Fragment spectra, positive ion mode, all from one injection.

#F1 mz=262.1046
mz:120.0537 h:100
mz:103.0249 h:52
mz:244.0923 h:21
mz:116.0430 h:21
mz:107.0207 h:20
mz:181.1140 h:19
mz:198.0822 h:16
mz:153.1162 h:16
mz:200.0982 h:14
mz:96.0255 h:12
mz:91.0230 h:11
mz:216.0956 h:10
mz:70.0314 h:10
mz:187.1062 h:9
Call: Ion formula probably C10H12N7O2+. A better scan would help confirm this. Some main peaks are unassigned, so the spectrum may be mixed. RT = 116 s

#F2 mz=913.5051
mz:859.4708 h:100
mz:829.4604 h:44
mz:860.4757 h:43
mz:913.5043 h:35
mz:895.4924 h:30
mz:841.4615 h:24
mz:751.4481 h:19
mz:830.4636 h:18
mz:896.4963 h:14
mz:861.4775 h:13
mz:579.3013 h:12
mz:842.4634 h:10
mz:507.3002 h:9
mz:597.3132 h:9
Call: Neutral losses: H2O to 895.4924, 3 H2O to 859.4708, C6H10O5 to 751.4481. RT = 159 s

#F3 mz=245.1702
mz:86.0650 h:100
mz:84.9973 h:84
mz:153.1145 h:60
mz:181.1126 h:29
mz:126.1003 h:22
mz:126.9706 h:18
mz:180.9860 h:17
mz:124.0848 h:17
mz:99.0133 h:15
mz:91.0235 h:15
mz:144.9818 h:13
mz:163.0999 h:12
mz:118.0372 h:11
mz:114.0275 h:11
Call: Unassigned. RT = 127 s

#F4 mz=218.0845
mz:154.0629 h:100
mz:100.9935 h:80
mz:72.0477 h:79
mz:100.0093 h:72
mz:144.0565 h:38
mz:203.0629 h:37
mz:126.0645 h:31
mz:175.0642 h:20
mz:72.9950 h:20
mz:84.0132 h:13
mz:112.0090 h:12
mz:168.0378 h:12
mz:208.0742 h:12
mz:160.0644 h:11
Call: No annotation. RT = 78 s

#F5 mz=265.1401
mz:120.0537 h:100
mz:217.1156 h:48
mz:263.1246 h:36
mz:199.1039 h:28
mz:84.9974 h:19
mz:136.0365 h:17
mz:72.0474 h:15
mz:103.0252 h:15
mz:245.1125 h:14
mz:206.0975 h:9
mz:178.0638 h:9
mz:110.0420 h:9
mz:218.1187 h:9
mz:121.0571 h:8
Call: No annotation. RT = 88 s

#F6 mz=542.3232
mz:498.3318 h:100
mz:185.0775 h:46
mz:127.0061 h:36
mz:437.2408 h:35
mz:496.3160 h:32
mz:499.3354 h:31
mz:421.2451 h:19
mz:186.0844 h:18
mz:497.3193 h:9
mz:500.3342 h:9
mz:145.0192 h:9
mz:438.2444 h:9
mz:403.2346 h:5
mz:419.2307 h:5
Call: Neutral losses: CO2 to 498.3318, CH2O2 to 496.3160. RT = 203 s

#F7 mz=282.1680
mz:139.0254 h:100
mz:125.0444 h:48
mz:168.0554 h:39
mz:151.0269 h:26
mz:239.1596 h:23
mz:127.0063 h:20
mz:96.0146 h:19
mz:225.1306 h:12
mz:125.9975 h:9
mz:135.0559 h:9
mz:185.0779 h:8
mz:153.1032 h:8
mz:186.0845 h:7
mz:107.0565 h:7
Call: No confident match or formula. RT = 210 s

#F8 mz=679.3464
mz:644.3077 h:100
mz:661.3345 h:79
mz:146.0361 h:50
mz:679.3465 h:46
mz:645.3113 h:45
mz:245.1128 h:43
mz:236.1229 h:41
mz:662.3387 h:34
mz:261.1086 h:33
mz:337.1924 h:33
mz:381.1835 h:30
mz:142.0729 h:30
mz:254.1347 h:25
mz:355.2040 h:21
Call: Neutral losses: H2O to 661.3345, H2O + NH3 to 644.3077. RT = 209 s

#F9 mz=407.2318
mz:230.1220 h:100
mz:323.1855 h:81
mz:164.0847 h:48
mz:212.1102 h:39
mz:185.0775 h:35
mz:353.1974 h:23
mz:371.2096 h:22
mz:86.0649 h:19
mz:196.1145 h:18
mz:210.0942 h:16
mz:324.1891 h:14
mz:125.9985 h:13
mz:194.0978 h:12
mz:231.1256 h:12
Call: Neutral losses: 2 H2O to 371.2096. RT = 146 s

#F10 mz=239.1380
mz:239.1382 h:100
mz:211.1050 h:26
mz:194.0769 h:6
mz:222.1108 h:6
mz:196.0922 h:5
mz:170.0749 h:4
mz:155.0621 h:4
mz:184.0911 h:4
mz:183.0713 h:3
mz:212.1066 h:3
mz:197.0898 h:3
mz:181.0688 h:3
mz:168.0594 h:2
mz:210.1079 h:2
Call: Neutral losses: NH3 to 222.1108, C2H4 to 211.1050, C3H6 to 197.0898. RT = 178 s

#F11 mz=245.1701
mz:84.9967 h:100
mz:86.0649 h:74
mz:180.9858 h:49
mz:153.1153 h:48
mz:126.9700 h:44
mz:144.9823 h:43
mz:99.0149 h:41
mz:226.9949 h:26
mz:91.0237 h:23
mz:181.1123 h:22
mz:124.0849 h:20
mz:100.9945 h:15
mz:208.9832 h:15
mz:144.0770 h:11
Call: Not annotated. RT = 124 s

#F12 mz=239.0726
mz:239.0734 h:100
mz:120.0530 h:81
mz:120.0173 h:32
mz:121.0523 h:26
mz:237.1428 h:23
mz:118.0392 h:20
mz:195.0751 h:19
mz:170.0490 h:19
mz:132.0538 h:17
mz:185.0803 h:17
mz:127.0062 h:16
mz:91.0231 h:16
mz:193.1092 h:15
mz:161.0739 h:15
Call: No annotation. RT = 168 s

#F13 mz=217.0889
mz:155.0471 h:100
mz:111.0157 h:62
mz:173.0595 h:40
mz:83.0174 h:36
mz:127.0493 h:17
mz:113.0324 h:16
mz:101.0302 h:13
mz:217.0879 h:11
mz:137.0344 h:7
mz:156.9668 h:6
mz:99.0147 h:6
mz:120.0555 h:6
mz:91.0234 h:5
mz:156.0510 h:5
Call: Not annotated. RT = 167 s

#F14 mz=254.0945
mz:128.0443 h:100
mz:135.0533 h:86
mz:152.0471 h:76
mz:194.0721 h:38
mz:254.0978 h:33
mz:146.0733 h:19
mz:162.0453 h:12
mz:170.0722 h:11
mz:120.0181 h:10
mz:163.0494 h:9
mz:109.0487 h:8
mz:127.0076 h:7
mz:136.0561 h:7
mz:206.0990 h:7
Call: Neutral losses: C2H4O2 to 194.0721. RT = 110 s

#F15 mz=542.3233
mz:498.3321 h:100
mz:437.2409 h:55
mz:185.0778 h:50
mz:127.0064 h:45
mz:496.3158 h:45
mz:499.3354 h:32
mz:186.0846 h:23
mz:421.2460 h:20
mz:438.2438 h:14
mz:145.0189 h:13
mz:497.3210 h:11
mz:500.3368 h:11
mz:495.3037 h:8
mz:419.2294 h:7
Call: Neutral losses: CO2 to 498.3321, CH2O2 to 496.3158. RT = 205 s

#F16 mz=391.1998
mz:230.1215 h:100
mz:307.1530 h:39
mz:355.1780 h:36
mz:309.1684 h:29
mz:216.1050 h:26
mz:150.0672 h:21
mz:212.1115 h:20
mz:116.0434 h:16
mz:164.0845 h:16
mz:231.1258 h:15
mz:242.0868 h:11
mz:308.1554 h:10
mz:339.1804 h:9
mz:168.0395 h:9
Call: Neutral losses: 2 H2O to 355.1780. Small ions: 168.0395 C6H6N3O3+. RT = 91 s

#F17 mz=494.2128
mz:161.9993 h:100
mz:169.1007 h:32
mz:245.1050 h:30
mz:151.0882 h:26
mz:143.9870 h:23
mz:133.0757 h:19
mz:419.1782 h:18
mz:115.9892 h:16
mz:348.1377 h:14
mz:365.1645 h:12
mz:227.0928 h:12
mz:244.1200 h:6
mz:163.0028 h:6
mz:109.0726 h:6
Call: Neutral losses: C2H5NO2 to 419.1782. Small ions: 169.1007 C13H13+, 133.0757 C8H9N2+. RT = 161 s

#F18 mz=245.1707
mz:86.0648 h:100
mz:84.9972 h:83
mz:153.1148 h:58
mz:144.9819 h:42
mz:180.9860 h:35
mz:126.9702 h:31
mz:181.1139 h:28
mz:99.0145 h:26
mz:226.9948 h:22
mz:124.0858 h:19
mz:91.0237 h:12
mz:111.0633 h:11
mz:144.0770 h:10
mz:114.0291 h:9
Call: No annotation. RT = 125 s

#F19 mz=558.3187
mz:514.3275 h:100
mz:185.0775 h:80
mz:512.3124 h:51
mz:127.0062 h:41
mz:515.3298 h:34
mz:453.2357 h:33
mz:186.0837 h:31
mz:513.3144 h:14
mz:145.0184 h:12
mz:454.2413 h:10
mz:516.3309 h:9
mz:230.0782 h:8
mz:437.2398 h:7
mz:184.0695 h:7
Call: Neutral losses: CO2 to 514.3275, CH2O2 to 512.3124. RT = 188 s

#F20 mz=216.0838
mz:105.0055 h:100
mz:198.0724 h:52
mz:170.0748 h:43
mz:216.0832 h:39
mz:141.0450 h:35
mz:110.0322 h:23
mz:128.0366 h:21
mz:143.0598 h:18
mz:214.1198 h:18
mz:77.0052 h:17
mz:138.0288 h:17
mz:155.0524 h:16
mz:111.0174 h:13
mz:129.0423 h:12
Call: Neutral losses: H2O to 198.0724. RT = 191 s

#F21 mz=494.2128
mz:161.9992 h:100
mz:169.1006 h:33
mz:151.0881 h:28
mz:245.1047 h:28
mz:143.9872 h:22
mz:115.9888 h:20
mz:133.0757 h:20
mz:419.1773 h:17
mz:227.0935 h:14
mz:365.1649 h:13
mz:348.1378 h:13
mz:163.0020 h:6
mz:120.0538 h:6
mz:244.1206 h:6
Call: Small ions: 169.1006 C13H13+, 133.0757 C8H9N2+. RT = 163 s

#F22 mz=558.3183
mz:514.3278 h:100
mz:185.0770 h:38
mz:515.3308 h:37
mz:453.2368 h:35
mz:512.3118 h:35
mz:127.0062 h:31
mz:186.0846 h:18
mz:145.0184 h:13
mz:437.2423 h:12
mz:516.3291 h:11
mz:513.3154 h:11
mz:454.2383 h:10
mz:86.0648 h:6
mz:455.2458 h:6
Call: Neutral losses: CO2 to 514.3278, CH2O2 to 512.3118. RT = 186 s

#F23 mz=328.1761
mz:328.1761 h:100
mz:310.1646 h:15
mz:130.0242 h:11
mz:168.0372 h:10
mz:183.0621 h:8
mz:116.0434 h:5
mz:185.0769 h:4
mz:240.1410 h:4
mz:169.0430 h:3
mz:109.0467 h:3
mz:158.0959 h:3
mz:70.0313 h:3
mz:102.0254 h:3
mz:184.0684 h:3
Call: Neutral losses: H2O to 310.1646. Small ions: 158.0959 C11H12N+. RT = 171 s

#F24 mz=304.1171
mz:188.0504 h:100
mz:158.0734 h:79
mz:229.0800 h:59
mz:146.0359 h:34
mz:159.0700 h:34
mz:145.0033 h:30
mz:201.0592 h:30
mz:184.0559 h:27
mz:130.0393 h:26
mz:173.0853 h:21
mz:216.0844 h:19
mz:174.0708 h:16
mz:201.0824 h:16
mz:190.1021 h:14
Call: Small ions: 130.0393 C7H4N3+. RT = 148 s

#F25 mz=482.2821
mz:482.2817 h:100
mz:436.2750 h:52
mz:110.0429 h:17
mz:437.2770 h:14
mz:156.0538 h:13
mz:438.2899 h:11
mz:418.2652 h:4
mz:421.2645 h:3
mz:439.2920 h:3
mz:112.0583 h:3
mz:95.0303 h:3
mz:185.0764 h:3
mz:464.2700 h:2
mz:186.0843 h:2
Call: Neutral losses: CO2 to 438.2899, CH2O2 to 436.2750. RT = 195 s

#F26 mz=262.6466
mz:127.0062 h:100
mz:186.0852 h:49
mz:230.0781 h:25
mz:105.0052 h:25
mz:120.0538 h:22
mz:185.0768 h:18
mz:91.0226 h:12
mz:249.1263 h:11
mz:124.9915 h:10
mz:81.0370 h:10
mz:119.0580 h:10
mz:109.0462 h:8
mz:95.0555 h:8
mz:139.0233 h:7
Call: Unassigned. RT = 202 s

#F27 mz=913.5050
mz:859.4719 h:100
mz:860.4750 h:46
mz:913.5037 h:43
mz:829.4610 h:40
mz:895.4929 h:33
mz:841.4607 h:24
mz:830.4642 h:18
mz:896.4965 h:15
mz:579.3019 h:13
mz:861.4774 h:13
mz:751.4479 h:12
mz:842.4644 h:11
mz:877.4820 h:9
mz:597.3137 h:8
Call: Neutral losses: H2O to 895.4929, 3 H2O to 859.4719, C6H10O5 to 751.4479. RT = 157 s

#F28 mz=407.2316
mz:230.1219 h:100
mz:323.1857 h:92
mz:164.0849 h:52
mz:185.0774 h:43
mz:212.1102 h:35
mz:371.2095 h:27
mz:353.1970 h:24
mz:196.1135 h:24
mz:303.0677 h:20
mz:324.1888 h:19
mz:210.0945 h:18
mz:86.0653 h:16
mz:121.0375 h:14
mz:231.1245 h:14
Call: Neutral losses: 2 H2O to 371.2095. RT = 145 s

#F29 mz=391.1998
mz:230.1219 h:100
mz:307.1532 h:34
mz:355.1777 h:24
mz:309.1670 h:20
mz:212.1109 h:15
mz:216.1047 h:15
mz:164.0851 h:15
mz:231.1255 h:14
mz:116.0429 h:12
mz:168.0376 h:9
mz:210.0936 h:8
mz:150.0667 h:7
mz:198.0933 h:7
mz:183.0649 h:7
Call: Neutral losses: 2 H2O to 355.1777. RT = 93 s

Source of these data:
Species: Ampulloclitocybe clavipes
Instrument: impact HD
This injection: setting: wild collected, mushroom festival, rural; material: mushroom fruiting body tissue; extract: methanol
Dataset: Mount Pisgah Mushrooms 2019 Samples
